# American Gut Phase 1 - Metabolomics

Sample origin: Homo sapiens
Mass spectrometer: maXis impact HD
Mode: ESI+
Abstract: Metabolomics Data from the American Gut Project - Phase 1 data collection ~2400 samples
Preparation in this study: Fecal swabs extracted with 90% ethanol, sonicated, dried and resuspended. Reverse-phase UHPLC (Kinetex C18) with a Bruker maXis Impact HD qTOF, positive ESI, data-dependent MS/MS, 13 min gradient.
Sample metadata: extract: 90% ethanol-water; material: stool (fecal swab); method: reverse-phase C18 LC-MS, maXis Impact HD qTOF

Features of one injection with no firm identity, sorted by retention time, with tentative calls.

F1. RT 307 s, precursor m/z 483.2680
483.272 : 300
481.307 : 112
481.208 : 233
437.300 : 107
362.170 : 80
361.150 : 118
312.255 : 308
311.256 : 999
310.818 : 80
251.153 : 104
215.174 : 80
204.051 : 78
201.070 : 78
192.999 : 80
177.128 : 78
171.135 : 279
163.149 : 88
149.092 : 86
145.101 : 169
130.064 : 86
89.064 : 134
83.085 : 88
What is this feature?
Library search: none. Formula: undetermined. Low-mass fragments fit 163.149 C12H19+, 145.101 C11H13+, 83.085 C6H11+.

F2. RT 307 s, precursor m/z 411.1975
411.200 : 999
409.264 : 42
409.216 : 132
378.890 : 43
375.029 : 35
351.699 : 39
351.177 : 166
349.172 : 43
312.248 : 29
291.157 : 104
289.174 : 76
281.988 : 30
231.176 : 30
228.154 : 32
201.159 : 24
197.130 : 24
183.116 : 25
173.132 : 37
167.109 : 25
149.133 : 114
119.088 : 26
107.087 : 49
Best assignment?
Ion formula probably C19H32NaO8+. A better scan would help confirm this.

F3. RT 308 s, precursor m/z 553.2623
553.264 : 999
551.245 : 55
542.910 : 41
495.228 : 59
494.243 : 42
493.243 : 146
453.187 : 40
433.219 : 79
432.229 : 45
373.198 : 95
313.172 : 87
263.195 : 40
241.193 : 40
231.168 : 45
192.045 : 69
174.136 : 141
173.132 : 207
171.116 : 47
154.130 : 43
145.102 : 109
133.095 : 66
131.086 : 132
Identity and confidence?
Composition C26H42NaO11+; not identified further. A better scan would help confirm this.

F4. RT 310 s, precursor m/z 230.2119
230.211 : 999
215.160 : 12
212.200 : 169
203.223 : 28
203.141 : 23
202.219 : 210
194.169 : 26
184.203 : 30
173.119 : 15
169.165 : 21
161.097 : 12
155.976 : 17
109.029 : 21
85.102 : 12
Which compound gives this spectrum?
Composition C13H28NO2+; not identified further. A better scan would help confirm this.

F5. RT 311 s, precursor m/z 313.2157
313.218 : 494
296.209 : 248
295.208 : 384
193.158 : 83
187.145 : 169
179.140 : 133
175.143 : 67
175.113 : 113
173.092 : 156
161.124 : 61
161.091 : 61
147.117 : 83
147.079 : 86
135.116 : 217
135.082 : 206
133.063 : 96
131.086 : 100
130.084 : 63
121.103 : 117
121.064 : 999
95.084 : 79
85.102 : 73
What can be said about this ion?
Composition C21H29O2+; not identified further. A better scan would help confirm this.

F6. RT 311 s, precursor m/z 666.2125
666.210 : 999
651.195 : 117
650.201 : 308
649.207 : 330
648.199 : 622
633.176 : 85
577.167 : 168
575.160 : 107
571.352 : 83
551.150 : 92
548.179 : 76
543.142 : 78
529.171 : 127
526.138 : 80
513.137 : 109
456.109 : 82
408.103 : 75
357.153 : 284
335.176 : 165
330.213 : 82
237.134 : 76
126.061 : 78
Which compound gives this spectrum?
Ion formula probably C29H35F3N7O4S2+. (p = 0.51).
Peak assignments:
666.210: C29H35F3N7O4S2+ (precursor)
649.207: C29H34F3N7O3S2+•
648.199: C29H33F3N7O3S2+ (H2O lost)
633.176: C28H30F3N7O3S2+•
577.167: C26H28F3N6O2S2+ (C3H7NO2 lost)
575.160: C27H29F2N4O4S2+ (C2H6FN3 lost)

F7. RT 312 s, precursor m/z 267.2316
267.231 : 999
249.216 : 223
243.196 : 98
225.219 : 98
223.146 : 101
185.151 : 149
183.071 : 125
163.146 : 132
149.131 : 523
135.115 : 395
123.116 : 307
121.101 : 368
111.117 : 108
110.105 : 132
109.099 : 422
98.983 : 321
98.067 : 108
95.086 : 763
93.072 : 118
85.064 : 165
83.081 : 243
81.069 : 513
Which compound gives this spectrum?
Composition C17H31O2+; not identified further. A better scan would help confirm this.

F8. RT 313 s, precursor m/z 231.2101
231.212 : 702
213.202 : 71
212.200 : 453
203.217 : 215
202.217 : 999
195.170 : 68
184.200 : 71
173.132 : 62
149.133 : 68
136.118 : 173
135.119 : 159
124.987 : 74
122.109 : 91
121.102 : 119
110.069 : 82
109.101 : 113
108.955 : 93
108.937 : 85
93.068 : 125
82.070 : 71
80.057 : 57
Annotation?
Composition C17H27+; not identified further. A better scan would help confirm this.

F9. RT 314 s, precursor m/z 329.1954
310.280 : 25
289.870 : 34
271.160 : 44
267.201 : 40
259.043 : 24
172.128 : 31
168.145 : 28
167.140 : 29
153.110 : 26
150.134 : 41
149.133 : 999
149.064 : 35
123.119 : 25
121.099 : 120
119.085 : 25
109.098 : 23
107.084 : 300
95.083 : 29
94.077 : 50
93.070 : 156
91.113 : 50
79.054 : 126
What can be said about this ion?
Composition C17H29O6+; not identified further. A better scan would help confirm this. (p = 0.91).
Peak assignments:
149.133: C11H17+
107.084: C8H11+
93.070: C7H9+
79.054: C6H7+

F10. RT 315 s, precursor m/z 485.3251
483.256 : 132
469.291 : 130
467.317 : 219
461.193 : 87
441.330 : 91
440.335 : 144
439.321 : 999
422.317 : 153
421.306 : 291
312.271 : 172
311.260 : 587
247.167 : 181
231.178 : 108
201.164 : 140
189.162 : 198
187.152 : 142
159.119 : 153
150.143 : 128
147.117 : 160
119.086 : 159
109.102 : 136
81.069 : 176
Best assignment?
Likely formula C30H44O5 ([M+H]+, ion C30H45O5+).

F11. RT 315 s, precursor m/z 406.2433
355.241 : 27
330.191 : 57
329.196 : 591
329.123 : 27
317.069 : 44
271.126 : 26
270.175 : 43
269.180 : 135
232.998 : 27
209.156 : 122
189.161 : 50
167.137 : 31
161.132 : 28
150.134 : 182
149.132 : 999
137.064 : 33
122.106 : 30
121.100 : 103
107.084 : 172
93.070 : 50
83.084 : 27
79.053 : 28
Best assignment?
Likely formula C19H32O8 ([M+NH4]+, ion C19H36NO8+). A better scan would help confirm this. (p = 0.75).
Peak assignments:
330.191: C16H28NO6+ (C3H8O2 lost)
329.196: C17H29O6+ (C2H7NO2 lost)
149.132: C11H17+
121.100: C9H13+
93.070: C7H9+

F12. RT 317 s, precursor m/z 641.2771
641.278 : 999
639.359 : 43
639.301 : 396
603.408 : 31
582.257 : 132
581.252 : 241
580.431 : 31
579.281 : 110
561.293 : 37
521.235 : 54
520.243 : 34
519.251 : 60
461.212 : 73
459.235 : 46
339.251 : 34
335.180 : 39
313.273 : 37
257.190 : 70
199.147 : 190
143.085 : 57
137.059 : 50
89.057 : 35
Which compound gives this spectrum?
Ion formula probably C29H46NaO14+. (p = 0.56).
Peak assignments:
641.278: C29H46NaO14+ (precursor)
581.252: C27H42NaO12+ (C2H4O2 lost)
461.212: C23H34NaO8+
335.180: C26H23+
313.273: C19H37O3+
257.190: C18H25O+
199.147: C15H19+
143.085: C11H11+
137.059: C8H9O2+

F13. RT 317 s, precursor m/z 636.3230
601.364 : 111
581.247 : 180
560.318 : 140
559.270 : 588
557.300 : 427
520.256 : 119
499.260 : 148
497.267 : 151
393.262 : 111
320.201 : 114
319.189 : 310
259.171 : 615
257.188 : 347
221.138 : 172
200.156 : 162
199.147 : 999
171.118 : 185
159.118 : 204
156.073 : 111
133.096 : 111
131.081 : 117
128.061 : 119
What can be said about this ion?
Ion formula probably C29H50NO14+. This ion alone may not settle the call. (p = 0.57).
Peak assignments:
560.318: C28H48O11+•
559.270: C27H43O12+ (C2H7NO2 lost)
520.256: C20H42NO14+
393.262: C23H37O5+
320.201: C22H26NO+
319.189: C19H27O4+
257.188: C18H25O+
221.138: C10H21O5+
200.156: C15H20+•
199.147: C15H19+
128.061: C10H8+•

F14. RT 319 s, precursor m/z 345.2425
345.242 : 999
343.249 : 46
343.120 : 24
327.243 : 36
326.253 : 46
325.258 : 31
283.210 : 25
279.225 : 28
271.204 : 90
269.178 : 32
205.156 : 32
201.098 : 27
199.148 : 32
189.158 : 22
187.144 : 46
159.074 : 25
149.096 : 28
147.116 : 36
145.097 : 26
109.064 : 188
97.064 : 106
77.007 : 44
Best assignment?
Tentatively Testosterone propionate, CCC(=O)OC1CCC2C3CCC4=CC(=O)CCC4(C)C3CCC12C or a related isomer (C22H32O3, [M+H]+).

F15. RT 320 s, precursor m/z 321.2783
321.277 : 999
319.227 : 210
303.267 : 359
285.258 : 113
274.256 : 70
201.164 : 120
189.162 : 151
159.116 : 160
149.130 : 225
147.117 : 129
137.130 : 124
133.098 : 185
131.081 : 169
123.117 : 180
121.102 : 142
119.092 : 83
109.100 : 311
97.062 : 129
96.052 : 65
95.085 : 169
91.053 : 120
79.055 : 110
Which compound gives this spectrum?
Composition C21H37O2+; not identified further.

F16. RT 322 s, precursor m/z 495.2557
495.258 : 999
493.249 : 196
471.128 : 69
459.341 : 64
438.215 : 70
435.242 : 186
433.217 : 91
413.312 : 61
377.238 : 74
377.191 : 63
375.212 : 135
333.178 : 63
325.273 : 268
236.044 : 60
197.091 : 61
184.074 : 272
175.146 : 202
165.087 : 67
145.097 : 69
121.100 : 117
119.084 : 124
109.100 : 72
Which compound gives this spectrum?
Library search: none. Formula: undetermined. Low-mass fragments fit 121.100 C9H13+, 119.084 C9H11+.

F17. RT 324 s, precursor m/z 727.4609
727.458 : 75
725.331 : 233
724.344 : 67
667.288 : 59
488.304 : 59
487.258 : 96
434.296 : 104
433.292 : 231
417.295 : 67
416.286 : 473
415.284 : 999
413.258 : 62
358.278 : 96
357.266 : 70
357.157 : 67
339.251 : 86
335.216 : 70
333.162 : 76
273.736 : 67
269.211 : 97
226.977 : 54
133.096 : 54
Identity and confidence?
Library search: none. Formula: undetermined. Low-mass fragments fit 133.096 C5H13N2O2+.

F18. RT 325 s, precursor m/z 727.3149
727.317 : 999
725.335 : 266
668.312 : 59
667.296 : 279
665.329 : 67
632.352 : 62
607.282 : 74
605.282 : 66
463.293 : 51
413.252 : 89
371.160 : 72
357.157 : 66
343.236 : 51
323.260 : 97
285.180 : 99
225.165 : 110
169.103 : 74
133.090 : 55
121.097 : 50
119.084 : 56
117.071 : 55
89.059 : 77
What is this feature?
Ion formula probably C33H52NaO16+. A better scan would help confirm this.

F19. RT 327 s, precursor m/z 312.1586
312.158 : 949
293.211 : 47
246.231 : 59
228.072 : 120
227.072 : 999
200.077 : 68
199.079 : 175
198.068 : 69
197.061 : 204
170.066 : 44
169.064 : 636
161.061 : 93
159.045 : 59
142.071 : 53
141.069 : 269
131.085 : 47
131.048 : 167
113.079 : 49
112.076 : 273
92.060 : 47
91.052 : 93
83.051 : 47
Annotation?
Composition C19H22NO3+; not identified further. A better scan would help confirm this.

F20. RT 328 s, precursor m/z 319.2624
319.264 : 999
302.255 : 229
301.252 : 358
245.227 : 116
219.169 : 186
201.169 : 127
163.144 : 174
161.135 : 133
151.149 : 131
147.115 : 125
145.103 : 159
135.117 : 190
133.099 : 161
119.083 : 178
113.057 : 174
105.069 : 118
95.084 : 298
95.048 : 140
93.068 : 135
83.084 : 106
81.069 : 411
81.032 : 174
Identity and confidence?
Composition C21H35O2+; not identified further. A better scan would help confirm this.

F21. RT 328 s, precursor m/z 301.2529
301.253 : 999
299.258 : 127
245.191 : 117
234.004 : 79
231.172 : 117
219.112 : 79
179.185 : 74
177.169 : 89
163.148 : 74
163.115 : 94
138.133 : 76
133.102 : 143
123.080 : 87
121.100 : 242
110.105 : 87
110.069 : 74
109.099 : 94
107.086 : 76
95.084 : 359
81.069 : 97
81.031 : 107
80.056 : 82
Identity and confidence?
Composition C21H33O+; not identified further.

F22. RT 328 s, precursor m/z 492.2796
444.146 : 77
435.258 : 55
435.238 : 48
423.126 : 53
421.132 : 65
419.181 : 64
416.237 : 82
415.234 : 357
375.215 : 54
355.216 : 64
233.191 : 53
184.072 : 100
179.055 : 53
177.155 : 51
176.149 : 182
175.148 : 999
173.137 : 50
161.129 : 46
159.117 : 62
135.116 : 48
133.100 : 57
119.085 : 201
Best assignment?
Ion formula probably C23H42NO10+. (p = 0.60).
Peak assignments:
435.258: C21H39O9+ (C2H3NO lost)
415.234: C21H35O8+ (C2H7NO2 lost)
375.215: C22H31O5+
184.072: C9H12O4+•
179.055: C6H11O6+
175.148: C13H19+
135.116: C10H15+
133.100: C10H13+
119.085: C9H11+
